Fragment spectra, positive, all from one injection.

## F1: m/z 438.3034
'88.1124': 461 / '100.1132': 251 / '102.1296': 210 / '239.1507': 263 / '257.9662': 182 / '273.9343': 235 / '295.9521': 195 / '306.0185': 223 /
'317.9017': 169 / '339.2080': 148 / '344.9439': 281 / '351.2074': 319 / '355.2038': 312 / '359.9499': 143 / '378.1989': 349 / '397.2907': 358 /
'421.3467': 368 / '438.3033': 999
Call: Low-mass fragments fit 100.1132 C6H14N+, 88.1124 C5H14N+. Retention 16.7 min.

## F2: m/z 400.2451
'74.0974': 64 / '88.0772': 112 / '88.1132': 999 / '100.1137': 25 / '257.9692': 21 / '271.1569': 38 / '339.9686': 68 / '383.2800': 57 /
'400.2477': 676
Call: Low-mass fragments fit 88.1132 C5H14N+, 74.0974 C4H12N+. Ranked ion formulas (unconfirmed): C24H34NO4+ (score 0.14, explains 43%). Retention 17.0 min.

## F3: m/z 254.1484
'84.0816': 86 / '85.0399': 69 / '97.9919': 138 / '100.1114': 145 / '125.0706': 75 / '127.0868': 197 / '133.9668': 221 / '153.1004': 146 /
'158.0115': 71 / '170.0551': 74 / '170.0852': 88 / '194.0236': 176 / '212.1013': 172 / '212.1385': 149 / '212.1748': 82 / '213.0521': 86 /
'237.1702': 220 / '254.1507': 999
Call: Mass differences fit C2H2O to 212.1385, C3H6 to 212.1013. Low-mass fragments fit 170.0551 C6H8N3O3+, 100.1114 C6H14N+, 85.0399 C3H5N2O+, 84.0816 C5H10N+. Retention 17.3 min.

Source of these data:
Organism: Homo sapiens
Sample: treatment: rest; clinical group: scleroderma, low risk of PAH; material: plasma; method: reversed-phase LC-MS, positive mode, QTOF
Dataset: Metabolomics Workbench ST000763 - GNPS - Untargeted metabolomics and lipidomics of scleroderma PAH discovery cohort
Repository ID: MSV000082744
